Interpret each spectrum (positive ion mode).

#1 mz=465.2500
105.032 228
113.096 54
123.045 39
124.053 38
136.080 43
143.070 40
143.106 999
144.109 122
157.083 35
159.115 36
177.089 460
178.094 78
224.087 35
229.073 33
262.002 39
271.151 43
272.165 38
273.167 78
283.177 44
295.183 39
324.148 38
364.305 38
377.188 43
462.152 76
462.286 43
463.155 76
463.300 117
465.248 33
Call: [M+Na]+ of C20H42O8S; a weak lead is CCCCCCCCCCCCOCCOCCOCCOCCOS(=O)(=O)O or something close to it. This scan alone may not settle the call. Observed at 6.3 min.
Ranked candidates for C20H42O8S [M+Na]+: CCCCCCCCCCCCOCCOCCOCCOCCOS(=O)(=O)O (0.53); none of these (0.47)
Peaks: 465.248 C20H42NaO8S+ (precursor); 273.167 C12H26NaO5+; 271.151 C12H24NaO5+; 143.106 C8H15O2+; 143.070 C7H11O3+; 113.096 C7H13O+

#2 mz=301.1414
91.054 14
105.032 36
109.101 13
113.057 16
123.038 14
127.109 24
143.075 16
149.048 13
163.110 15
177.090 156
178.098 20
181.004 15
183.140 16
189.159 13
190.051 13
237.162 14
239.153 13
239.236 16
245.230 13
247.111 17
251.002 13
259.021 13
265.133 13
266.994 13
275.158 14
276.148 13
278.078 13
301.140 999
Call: Tentative composition C16H22NaO4+. This scan alone may not settle the call. Observed at 6.3 min.
Peaks: 301.140 C16H22NaO4+ (precursor); 177.090 C11H13O2+; 113.057 C4H10NaO2+; 109.101 C8H13+; 91.054 C7H7+

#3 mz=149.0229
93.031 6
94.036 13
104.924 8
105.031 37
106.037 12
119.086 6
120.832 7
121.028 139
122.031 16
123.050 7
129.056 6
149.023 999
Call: The ion is C8H5O3+. This scan alone may not settle the call. Observed at 6.3 min.
Peaks: 149.023 C8H5O3+ (precursor); 121.028 C7H5O2+; 105.031 C7H5O+

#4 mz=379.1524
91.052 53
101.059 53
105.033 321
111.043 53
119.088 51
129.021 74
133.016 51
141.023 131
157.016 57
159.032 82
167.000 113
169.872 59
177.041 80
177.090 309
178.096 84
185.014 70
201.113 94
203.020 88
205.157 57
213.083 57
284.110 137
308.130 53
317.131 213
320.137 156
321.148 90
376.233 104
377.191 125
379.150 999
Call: Tentative composition C21H24NaO5+. This ion alone may not settle the call. Observed at 6.4 min.

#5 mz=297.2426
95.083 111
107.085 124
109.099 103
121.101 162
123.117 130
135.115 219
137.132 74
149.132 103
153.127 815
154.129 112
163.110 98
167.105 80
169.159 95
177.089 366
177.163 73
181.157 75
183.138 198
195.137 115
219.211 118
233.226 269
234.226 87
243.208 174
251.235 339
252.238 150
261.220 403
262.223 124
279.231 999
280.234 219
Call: Likely formula C18H32O3 ([M+H]+, ion C18H33O3+). Observed at 6.4 min.
Peaks: 279.231 C18H31O2+; 261.220 C18H29O+; 251.235 C17H31O+; 243.208 C18H27+; 233.226 C17H29+; 219.211 C16H27+; 195.137 C12H19O2+; 183.138 C11H19O2+; 181.157 C12H21O+; 177.163 C13H21+; 169.159 C11H21O+; 167.105 C10H15O2+; 163.110 C11H15O+; 153.127 C10H17O+; 149.132 C11H17+; 137.132 C10H17+; 135.115 C10H15+; 123.117 C9H15+; 121.101 C9H13+; 109.099 C8H13+; 107.085 C8H11+

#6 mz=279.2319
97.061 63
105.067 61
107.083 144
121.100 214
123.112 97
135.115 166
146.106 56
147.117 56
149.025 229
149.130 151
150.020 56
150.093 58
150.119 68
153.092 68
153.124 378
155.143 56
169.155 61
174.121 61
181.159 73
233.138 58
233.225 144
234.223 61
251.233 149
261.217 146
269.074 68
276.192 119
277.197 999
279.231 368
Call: Tentative composition C18H31O2+. Some main peaks are unassigned, so the spectrum may be mixed. Observed at 6.4 min.

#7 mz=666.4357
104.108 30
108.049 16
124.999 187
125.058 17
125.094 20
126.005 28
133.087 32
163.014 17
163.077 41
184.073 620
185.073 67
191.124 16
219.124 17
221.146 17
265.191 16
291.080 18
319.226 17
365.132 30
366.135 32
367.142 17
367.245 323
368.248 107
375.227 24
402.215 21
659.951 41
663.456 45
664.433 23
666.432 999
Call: Tentative composition C33H65NO10P+. Observed at 6.4 min.
Peaks: 666.432 C33H65NO10P+ (precursor); 367.245 C21H35O5+; 124.999 C2H6O4P+; 104.108 C5H14NO+

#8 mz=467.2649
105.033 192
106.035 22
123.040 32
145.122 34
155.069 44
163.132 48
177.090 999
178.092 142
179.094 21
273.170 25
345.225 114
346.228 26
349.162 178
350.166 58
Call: Likely formula C25H38O8 ([M+H]+, ion C25H39O8+). Observed at 6.4 min.
Peaks: 349.162 C19H25O6+; 345.225 C18H33O6+; 177.090 C11H13O2+; 163.132 C8H19O3+; 155.069 C8H11O3+; 105.033 C7H5O+

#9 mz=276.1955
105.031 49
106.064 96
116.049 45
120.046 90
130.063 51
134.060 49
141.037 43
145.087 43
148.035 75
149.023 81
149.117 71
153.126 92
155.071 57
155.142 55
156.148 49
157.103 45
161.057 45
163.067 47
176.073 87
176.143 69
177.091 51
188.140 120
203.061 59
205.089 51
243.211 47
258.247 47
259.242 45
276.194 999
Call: Tentative composition C17H26NO2+. This scan alone may not settle the call. Observed at 6.4 min.

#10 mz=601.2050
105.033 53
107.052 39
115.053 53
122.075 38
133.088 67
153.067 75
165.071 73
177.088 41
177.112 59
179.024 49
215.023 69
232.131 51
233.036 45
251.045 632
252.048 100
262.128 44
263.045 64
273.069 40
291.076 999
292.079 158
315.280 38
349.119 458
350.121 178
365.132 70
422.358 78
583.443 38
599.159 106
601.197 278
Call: Likely formula C32H34O10 ([M+Na]+, ion C32H34NaO10+). This ion alone may not settle the call. Observed at 6.4 min.
Peaks: 601.197 C32H34NaO10+ (precursor); 177.112 C8H17O4+; 177.088 C9H14NaO2+; 105.033 C7H5O+

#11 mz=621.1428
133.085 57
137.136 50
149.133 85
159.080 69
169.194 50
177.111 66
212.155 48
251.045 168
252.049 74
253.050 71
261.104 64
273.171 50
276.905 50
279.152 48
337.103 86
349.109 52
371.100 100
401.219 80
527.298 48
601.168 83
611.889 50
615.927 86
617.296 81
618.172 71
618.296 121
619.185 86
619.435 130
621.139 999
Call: The ion is C30H32NaO9P2+. This ion alone may not settle the call. Observed at 6.5 min.

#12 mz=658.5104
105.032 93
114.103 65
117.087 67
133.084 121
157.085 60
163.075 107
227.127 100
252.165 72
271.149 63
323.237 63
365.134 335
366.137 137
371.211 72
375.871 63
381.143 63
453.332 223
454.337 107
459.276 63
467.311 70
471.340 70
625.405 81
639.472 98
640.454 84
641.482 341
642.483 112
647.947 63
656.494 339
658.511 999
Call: The ion is C33H72NO11+. This scan alone may not settle the call. Observed at 6.5 min.

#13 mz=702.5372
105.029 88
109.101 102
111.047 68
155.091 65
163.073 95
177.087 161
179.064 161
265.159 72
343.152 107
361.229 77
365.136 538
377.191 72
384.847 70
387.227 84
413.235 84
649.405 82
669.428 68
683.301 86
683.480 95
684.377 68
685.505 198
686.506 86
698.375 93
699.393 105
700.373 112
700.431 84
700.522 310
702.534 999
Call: The ion is C35H76NO12+. This scan alone may not settle the call. Observed at 6.5 min.

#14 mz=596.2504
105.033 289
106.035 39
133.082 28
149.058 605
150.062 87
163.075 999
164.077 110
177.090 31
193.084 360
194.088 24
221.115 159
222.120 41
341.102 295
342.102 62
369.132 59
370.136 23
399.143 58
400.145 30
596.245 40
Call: Likely formula C32H34O10 ([M+NH4]+, ion C32H38NO10+). Observed at 6.5 min.
Peaks: 596.245 C32H38NO10+ (precursor); 399.143 C22H23O7+; 369.132 C21H21O6+; 341.102 C19H17O6+; 221.115 C13H17O3+; 193.084 C11H13O3+; 163.075 C10H11O2+; 149.058 C9H9O2+; 105.033 C7H5O+

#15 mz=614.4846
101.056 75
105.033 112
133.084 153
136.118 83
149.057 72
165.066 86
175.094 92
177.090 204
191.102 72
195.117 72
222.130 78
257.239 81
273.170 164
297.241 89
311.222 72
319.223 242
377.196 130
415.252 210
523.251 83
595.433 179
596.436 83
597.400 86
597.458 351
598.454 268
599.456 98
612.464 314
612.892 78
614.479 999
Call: Tentative composition C31H68NO10+. Likely class: Organooxygen compounds. This scan alone may not settle the call. Observed at 6.5 min.
Peaks: 614.479 C31H68NO10+ (precursor); 598.454 C30H64NO10+; 597.458 C31H65O10+; 415.252 C18H39O10+; 319.223 C20H31O3+; 297.241 C18H33O3+; 273.170 C14H25O5+; 222.130 C9H20NO5+; 195.117 C15H15+; 177.090 C11H13O2+; 175.094 C8H15O4+; 149.057 C9H9O2+; 133.084 C6H13O3+; 105.033 C7H5O+

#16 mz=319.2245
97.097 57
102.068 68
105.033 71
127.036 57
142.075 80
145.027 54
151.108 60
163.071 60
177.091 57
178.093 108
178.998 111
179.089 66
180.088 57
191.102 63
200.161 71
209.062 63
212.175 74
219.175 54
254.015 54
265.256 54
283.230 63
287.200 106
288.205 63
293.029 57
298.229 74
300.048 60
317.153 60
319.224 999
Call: The ion is C18H32NaO3+. This ion alone may not settle the call. Observed at 6.5 min.

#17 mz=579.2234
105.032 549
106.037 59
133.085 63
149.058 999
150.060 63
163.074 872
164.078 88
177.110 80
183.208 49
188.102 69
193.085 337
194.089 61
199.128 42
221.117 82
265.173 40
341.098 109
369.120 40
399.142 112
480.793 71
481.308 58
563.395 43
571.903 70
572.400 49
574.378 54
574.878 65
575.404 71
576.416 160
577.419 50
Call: Likely formula C32H34O10 ([M+H]+, ion C32H35O10+). Observed at 6.5 min.
Peaks: 399.142 C22H23O7+; 369.120 C17H21O9+; 341.098 C19H17O6+; 221.117 C13H17O3+; 193.085 C11H13O3+; 177.110 C8H17O4+; 163.074 C10H11O2+; 149.058 C9H9O2+; 133.085 C6H13O3+; 105.032 C7H5O+

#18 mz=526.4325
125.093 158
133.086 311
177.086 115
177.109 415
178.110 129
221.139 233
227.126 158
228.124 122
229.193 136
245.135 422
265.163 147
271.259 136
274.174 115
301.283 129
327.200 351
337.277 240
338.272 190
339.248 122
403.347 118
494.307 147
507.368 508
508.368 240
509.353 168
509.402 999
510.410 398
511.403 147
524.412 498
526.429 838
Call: Tentative composition C27H60NO8+. This scan alone may not settle the call. Observed at 6.5 min.

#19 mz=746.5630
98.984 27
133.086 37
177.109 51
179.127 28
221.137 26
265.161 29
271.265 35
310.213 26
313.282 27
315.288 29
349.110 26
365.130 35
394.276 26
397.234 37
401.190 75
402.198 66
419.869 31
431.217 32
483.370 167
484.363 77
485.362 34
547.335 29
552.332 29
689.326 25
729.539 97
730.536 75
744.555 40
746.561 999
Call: The ion is C37H80NO13+. This scan alone may not settle the call. Observed at 6.5 min.

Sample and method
Source: Homo sapiens
Acquired on: maXis
Sample: material: skin swab
Project: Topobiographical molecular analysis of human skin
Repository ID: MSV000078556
